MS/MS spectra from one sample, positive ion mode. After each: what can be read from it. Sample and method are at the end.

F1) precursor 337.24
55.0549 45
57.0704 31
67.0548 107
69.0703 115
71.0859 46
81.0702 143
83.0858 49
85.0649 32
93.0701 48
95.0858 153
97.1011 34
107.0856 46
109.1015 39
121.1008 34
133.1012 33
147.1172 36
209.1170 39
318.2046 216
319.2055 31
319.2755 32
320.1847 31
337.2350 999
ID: Fragments with one fitting formula: 147.1172 C11H15+, 133.1012 C10H13+, 121.1008 C9H13+, 109.1015 C8H13+, 107.0856 C8H11+, 97.1011 C7H13+, 95.0858 C7H11+, 93.0701 C7H9+, 83.0858 C6H11+, 81.0702 C6H9+, 71.0859 C5H11+, 69.0703 C5H9+, 67.0548 C5H7+, 57.0704 C4H9+, 55.0549 C4H7+. Retention 5.4 min.

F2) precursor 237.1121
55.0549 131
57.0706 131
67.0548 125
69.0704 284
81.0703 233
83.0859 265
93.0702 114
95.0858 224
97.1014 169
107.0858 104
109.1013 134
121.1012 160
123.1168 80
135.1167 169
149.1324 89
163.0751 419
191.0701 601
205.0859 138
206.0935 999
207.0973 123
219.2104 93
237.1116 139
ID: Fragments with one fitting formula: 149.1324 C11H17+, 135.1167 C10H15+, 123.1168 C9H15+, 121.1012 C9H13+, 109.1013 C8H13+, 107.0858 C8H11+, 97.1014 C7H13+, 95.0858 C7H11+, 93.0702 C7H9+, 83.0859 C6H11+, 81.0703 C6H9+, 69.0704 C5H9+, 67.0548 C5H7+, 57.0706 C4H9+, 55.0549 C4H7+. Retention 5.4 min.

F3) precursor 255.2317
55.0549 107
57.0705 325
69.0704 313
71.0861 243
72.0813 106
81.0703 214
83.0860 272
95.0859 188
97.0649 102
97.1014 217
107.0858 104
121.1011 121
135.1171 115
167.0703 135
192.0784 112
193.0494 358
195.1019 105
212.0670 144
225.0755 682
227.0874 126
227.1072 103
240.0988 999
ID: Fragments with one fitting formula: 97.1014 C7H13+, 95.0859 C7H11+, 83.0860 C6H11+, 81.0703 C6H9+, 71.0861 C5H11+, 69.0704 C5H9+, 57.0705 C4H9+, 55.0549 C4H7+. Retention 5.4 min.

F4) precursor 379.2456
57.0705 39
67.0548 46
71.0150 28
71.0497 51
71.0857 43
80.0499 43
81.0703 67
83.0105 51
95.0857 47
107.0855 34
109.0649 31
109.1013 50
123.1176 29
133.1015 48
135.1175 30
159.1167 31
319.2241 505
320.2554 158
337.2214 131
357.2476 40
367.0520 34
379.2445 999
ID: Fragments with one fitting formula: 159.1167 C12H15+, 135.1175 C10H15+, 133.1015 C10H13+, 123.1176 C9H15+, 109.1013 C8H13+, 107.0855 C8H11+, 95.0857 C7H11+, 81.0703 C6H9+, 80.0499 C5H6N+, 71.0857 C5H11+, 71.0497 C4H7O+, 67.0548 C5H7+, 57.0705 C4H9+. Retention 5.4 min.

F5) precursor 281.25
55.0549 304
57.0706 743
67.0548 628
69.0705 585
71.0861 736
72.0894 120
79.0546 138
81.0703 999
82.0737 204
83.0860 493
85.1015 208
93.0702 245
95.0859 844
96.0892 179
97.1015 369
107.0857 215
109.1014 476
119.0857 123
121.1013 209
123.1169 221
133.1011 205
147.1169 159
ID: Fragments with one fitting formula: 81.0703 C6H9+, 79.0546 C6H7+, 71.0861 C5H11+, 69.0705 C5H9+, 67.0548 C5H7+, 57.0706 C4H9+, 55.0549 C4H7+. Retention 5.4 min.

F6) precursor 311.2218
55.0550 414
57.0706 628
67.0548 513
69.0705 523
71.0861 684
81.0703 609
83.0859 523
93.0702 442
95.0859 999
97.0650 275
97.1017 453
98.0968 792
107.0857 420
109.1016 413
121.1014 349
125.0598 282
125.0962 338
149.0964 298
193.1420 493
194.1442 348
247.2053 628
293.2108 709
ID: Fragments with one fitting formula: 121.1014 C9H13+, 109.1016 C8H13+, 107.0857 C8H11+, 98.0968 C6H12N+, 97.1017 C7H13+, 95.0859 C7H11+, 93.0702 C7H9+, 83.0859 C6H11+, 81.0703 C6H9+, 71.0861 C5H11+, 69.0705 C5H9+, 67.0548 C5H7+, 57.0706 C4H9+, 55.0550 C4H7+. Retention 5.4 min.

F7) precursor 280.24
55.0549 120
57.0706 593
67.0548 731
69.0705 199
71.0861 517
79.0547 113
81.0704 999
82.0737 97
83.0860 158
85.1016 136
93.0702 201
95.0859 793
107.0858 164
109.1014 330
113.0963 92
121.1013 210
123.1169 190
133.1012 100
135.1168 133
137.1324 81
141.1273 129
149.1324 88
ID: Fragments with one fitting formula: 149.1324 C11H17+, 137.1324 C10H17+, 135.1168 C10H15+, 133.1012 C10H13+, 123.1169 C9H15+, 121.1013 C9H13+, 109.1014 C8H13+, 107.0858 C8H11+, 95.0859 C7H11+, 93.0702 C7H9+, 85.1016 C6H13+, 83.0860 C6H11+, 81.0704 C6H9+, 79.0547 C6H7+, 71.0861 C5H11+, 69.0705 C5H9+, 67.0548 C5H7+, 57.0706 C4H9+, 55.0549 C4H7+. Retention 5.4 min.

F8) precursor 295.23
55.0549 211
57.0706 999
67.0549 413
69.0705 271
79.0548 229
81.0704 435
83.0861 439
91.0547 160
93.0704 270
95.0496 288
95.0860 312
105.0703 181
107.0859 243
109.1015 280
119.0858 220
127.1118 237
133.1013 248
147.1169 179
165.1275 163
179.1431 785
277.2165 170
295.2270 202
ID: Fragments with one fitting formula: 95.0860 C7H11+, 95.0496 C6H7O+, 93.0704 C7H9+, 91.0547 C7H7+, 83.0861 C6H11+, 81.0704 C6H9+, 79.0548 C6H7+, 69.0705 C5H9+, 67.0549 C5H7+, 57.0706 C4H9+, 55.0549 C4H7+. Possible markers: 91.0547 (benzyl or tropylium). Retention 5.5 min.

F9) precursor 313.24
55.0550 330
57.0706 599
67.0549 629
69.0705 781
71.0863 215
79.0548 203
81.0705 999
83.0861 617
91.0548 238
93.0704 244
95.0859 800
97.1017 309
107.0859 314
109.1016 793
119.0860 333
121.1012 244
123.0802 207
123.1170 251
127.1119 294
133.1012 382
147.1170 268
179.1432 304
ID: Fragments with one fitting formula: 123.1170 C9H15+, 121.1012 C9H13+, 109.1016 C8H13+, 107.0859 C8H11+, 97.1017 C7H13+, 95.0859 C7H11+, 93.0704 C7H9+, 91.0548 C7H7+, 83.0861 C6H11+, 81.0705 C6H9+, 79.0548 C6H7+, 71.0863 C5H11+, 69.0705 C5H9+, 67.0549 C5H7+, 57.0706 C4H9+, 55.0550 C4H7+. Possible markers: 91.0548 (benzyl or tropylium). Retention 5.5 min.

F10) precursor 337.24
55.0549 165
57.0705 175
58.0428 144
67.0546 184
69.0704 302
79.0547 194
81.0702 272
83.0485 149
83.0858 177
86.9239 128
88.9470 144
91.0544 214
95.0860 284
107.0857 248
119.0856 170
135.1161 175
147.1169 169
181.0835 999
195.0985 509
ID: Fragments with one fitting formula: 147.1169 C11H15+, 119.0856 C9H11+, 107.0857 C8H11+, 95.0860 C7H11+, 91.0544 C7H7+, 83.0858 C6H11+, 81.0702 C6H9+, 79.0547 C6H7+, 69.0704 C5H9+, 67.0546 C5H7+, 57.0705 C4H9+, 55.0549 C4H7+. Possible markers: 91.0544 (benzyl or tropylium). Retention 5.5 min.

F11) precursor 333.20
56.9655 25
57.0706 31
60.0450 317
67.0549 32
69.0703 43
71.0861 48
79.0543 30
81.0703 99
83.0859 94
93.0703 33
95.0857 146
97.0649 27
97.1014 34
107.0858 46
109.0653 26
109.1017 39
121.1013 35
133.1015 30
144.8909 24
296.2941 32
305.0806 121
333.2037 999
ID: Fragments with one fitting formula: 133.1015 C10H13+, 121.1013 C9H13+, 109.1017 C8H13+, 109.0653 C7H9O+, 107.0858 C8H11+, 97.1014 C7H13+, 95.0857 C7H11+, 93.0703 C7H9+, 83.0859 C6H11+, 81.0703 C6H9+, 79.0543 C6H7+, 71.0861 C5H11+, 69.0703 C5H9+, 67.0549 C5H7+, 60.0450 C2H6NO+, 57.0706 C4H9+. Retention 5.5 min.

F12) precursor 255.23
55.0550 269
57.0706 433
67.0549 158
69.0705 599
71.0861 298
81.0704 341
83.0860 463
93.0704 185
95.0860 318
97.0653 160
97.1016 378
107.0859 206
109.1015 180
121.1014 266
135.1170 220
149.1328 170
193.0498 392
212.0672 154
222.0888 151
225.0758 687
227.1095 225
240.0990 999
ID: Fragments with one fitting formula: 55.0550 C4H7+. Retention 5.5 min.

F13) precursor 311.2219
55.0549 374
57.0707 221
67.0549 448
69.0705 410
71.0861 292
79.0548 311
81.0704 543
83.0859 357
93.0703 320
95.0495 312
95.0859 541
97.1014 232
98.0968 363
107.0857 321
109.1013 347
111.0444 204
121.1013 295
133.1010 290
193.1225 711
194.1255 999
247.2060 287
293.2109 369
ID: Fragments with one fitting formula: 133.1010 C10H13+, 121.1013 C9H13+, 111.0444 C6H7O2+, 109.1013 C8H13+, 107.0857 C8H11+, 98.0968 C6H12N+, 97.1014 C7H13+, 95.0859 C7H11+, 95.0495 C6H7O+, 93.0703 C7H9+, 83.0859 C6H11+, 81.0704 C6H9+, 79.0548 C6H7+, 71.0861 C5H11+, 69.0705 C5H9+, 67.0549 C5H7+, 57.0707 C4H9+, 55.0549 C4H7+. Retention 5.5 min.

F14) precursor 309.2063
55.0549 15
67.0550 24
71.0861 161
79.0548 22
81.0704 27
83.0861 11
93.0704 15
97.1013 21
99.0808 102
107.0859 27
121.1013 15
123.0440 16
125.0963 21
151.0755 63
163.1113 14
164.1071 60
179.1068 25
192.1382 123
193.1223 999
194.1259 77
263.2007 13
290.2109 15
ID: Fragments with one fitting formula: 99.0808 C6H11O+, 71.0861 C5H11+. Retention 5.5 min.

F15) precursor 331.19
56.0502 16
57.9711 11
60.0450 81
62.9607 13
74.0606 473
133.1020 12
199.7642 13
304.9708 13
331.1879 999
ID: Fragments with one fitting formula: 74.0606 C3H8NO+, 60.0450 C2H6NO+. Retention 5.5 min.

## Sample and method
Organism: Euphorbiaceae
MS platform: Q-Exactive Plus
Preparation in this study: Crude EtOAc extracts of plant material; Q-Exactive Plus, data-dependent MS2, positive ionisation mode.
Method: Q-Exactive Plus, ddMS2, positive mode
Setting: New Caledonia
Extract: ethyl acetate
Material: plant crude extract
Project: New Caledonian Euphorbiaceae part1
